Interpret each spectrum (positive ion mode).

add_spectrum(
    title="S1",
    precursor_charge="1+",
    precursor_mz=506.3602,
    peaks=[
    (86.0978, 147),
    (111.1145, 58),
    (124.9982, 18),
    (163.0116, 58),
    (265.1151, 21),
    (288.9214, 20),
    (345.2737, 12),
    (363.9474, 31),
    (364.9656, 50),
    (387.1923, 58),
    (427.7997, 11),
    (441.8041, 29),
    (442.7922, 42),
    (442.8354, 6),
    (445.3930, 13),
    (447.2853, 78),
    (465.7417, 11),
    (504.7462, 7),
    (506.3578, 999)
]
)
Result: The ion is C26H53NO6P+. Observed at 15.3 min.

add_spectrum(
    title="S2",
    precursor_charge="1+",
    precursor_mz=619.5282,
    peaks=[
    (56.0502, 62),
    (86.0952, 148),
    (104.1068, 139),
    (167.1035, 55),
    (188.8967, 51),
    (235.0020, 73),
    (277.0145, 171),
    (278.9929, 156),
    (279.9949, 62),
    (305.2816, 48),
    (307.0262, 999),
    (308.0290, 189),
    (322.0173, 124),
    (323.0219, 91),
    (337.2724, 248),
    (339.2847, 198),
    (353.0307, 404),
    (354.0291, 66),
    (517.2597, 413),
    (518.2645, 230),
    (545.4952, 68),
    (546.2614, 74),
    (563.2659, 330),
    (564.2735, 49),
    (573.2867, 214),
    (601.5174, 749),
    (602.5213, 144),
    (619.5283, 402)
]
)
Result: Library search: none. No formula scored well. Losses from the precursor: H2O to 601.5174. By mass alone: 104.1068 C5H14NO+, 86.0952 C5H12N+, 56.0502 C3H6N+. Observed at 15.2 min.

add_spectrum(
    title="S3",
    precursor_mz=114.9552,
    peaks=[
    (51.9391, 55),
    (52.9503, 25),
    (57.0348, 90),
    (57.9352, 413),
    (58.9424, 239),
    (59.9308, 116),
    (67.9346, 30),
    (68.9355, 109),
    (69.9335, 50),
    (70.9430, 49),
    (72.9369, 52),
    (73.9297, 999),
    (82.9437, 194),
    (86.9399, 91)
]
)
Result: Likely inorganic or metal-containing ion. Observed at 15.4 min.

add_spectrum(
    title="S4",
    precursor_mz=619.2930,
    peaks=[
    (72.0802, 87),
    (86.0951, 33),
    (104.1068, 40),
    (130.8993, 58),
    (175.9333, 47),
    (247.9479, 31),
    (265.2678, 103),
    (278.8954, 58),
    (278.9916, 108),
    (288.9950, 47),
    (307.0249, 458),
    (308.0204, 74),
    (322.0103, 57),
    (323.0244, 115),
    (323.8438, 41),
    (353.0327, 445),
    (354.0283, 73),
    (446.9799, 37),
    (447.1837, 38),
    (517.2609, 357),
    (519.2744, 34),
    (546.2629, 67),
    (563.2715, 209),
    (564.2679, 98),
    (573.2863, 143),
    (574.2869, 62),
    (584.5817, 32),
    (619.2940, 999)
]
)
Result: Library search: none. No formula scored well. Losses from the precursor: CH2O2 to 573.2863. By mass alone: 104.1068 C5H14NO+, 72.0802 C4H10N+. Observed at 15.5 min.

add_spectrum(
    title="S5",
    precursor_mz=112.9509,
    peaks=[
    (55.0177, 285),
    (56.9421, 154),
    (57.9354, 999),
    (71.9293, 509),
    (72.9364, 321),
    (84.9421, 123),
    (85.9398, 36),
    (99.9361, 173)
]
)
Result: Likely inorganic or metal-containing ion. Observed at 15.3 min.

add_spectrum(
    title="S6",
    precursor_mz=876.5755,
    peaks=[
    (167.9779, 41),
    (184.0750, 55, "C12H10NO+"),
    (226.9521, 43),
    (289.2887, 48, "C21H37+"),
    (599.4983, 42),
    (613.4430, 33),
    (619.3649, 35),
    (715.9788, 43),
    (749.5031, 89),
    (749.5578, 22),
    (795.6246, 140),
    (808.5794, 999),
    (809.5815, 168),
    (809.6427, 220),
    (810.5871, 24),
    (821.6470, 92),
    (822.6257, 21),
    (831.0759, 30),
    (837.7830, 26),
    (853.9534, 27),
    (876.5690, 330, "C47H84NNaO10P+ (precursor)")
]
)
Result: Ion formula probably C47H84NNaO10P+. This ion alone may not settle the call. Observed at 15.6 min.

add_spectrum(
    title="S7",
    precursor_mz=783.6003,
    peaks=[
    (46.0650, 121, "C2H8N+"),
    (86.0596, 73, "C4H8NO+"),
    (86.0946, 32),
    (121.0502, 137, "C4H9O4+"),
    (146.9823, 157),
    (184.0732, 999, "C5H15NO4P+"),
    (185.0746, 112),
    (191.1050, 73, "C12H15O2+"),
    (226.9428, 70),
    (439.3770, 48, "C27H51O4+"),
    (472.9016, 31),
    (541.3502, 101, "C29H52NO6P+•"),
    (600.5140, 46),
    (600.5630, 161),
    (601.5212, 70),
    (638.5707, 43),
    (691.0153, 43),
    (696.5177, 34),
    (711.0225, 34),
    (718.8083, 63),
    (723.4982, 33),
    (724.4935, 213),
    (724.5543, 109, "C41H77N2O6P+•"),
    (737.5578, 67, "C42H78N2O6P+ (C2H6O lost)"),
    (738.0537, 34),
    (769.5975, 48),
    (770.5920, 53),
    (780.5574, 37)
]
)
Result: A weak lead: PC O-36:5, C44H80NO7P, [M+NH4]+. Observed at 15.6 min.

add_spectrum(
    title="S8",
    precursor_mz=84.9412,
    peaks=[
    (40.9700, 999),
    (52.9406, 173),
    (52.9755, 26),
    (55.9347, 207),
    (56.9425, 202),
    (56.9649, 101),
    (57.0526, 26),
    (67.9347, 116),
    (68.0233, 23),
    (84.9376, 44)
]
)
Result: Likely inorganic or metal-containing ion. Observed at 15.0 min.

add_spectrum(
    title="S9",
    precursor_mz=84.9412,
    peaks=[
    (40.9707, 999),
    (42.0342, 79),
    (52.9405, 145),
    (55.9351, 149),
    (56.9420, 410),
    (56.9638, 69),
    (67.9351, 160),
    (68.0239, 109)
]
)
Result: Likely inorganic or metal-containing ion. Observed at 15.6 min.

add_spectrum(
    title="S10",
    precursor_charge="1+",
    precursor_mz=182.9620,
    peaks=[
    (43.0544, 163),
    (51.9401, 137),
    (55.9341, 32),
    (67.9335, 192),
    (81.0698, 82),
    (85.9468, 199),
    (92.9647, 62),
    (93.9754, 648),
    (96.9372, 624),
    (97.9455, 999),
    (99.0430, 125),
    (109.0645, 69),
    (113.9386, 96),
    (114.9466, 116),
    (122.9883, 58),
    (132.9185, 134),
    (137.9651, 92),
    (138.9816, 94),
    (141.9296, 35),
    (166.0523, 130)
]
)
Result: Likely inorganic or metal-containing ion. Observed at 15.1 min.

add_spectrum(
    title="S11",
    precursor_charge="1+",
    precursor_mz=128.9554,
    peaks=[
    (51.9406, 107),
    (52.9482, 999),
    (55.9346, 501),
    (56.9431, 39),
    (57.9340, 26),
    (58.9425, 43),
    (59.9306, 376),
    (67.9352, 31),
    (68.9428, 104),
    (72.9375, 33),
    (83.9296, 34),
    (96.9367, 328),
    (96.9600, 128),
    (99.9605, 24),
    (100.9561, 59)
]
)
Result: Likely inorganic or metal-containing ion. Observed at 15.4 min.

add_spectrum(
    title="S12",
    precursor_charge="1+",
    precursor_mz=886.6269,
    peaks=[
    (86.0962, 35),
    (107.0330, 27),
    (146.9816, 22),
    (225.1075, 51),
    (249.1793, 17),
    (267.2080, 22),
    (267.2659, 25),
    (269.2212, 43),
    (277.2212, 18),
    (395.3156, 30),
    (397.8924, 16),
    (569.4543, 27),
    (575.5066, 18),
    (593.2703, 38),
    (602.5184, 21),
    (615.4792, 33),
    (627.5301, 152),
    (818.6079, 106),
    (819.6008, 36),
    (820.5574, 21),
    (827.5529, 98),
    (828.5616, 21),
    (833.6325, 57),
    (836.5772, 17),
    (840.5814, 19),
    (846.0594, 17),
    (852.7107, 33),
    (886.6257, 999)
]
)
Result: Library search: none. No formula scored well. Losses from the precursor: C2H6O to 840.5814, C3H9N to 827.5529. By mass alone: 107.0330 C3H7O4+, 86.0962 C5H12N+. Commonly read as 86.0962 (leucine or isoleucine immonium), though other structures fit. Observed at 15.6 min.

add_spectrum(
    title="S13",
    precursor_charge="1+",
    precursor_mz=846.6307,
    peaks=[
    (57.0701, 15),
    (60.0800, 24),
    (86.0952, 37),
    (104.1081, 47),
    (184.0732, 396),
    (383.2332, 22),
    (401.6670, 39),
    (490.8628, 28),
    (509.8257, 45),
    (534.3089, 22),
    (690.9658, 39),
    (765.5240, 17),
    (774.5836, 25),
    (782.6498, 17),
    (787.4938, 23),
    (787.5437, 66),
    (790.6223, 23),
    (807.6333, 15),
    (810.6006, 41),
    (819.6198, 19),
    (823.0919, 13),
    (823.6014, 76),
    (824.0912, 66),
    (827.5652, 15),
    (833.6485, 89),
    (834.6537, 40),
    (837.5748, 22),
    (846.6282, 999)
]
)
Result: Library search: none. No formula scored well. By mass alone: 86.0952 C5H12N+, 60.0800 C3H10N+. Observed at 15.3 min.

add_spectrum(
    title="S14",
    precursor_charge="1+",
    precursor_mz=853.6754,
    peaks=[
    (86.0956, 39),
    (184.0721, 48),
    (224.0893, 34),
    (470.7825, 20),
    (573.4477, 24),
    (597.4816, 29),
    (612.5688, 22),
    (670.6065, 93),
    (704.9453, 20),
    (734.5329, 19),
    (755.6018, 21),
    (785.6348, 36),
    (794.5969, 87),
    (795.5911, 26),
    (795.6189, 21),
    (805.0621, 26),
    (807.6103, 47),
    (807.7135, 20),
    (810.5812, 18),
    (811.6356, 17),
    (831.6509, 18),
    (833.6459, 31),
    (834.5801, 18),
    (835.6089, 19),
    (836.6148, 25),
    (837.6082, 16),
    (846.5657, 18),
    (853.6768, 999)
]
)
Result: Ion formula probably C47H95N2NaO7P+. This ion alone may not settle the call. Observed at 15.5 min.

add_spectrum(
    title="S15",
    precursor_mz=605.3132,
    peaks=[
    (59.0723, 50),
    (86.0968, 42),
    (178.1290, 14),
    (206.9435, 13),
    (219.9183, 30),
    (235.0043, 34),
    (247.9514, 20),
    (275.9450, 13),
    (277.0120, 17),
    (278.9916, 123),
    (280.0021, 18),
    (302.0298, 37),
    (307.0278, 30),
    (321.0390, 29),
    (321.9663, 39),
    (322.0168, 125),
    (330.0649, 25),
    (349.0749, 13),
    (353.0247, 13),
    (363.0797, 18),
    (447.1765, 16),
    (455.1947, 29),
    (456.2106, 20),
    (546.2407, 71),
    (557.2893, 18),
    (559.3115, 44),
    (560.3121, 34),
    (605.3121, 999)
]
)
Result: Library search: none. No formula scored well. Losses from the precursor: C3H9N to 546.2407. By mass alone: 86.0968 C5H12N+. Commonly read as 86.0968 (leucine or isoleucine immonium), though other structures fit. Observed at 15.1 min.

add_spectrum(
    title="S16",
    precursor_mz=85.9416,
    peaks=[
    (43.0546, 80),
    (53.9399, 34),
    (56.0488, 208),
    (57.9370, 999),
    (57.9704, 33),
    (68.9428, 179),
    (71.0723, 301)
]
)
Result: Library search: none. No formula scored well. Observed at 15.3 min.

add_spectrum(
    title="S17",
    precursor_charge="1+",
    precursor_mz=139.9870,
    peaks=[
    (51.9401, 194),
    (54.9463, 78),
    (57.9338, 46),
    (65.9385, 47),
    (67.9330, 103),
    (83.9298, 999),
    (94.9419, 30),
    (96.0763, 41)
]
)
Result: Likely inorganic or metal-containing ion. Observed at 15.1 min.

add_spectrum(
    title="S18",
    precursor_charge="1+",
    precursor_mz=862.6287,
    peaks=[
    (43.0543, 17),
    (86.0953, 99, "C5H12N+"),
    (87.0991, 23),
    (104.1059, 43, "C5H14NO+"),
    (124.9955, 21),
    (184.0727, 658, "C5H15NO4P+"),
    (185.0764, 29),
    (578.3261, 32, "C31H49NO7P+"),
    (579.3275, 18),
    (589.4791, 23),
    (601.5153, 19),
    (605.3489, 15),
    (726.5458, 18),
    (727.4252, 15),
    (735.5297, 24),
    (741.3637, 16),
    (781.6127, 30, "C46H86O7P+ (C4H3NO lost)"),
    (782.5955, 20),
    (793.5826, 20),
    (794.5997, 495, "C46H85NO7P+ (C4H4O lost)"),
    (795.6059, 53),
    (803.5428, 29),
    (807.6282, 37, "C48H88O7P+ (C2HNO lost)"),
    (808.5760, 41),
    (816.5700, 42),
    (819.6366, 16),
    (840.0731, 23),
    (862.6276, 999, "C50H89NO8P+ (precursor)")
]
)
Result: C50H89NO8P+; most likely C50H88NO8P as [M+H]+. No structure assigned. Observed at 15.0 min.

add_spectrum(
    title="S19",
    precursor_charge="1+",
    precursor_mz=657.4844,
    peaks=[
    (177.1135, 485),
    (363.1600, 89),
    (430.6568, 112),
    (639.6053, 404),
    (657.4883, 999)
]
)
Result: Ion formula probably C39H70KO5+. This ion alone may not settle the call. Observed at 15.2 min.

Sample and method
Organism or sample type: Homo sapiens
Mass spectrometer: 6545 Q-TOF LC/MS
Dose: 5 uL injection
Method: reversed-phase LC
Study: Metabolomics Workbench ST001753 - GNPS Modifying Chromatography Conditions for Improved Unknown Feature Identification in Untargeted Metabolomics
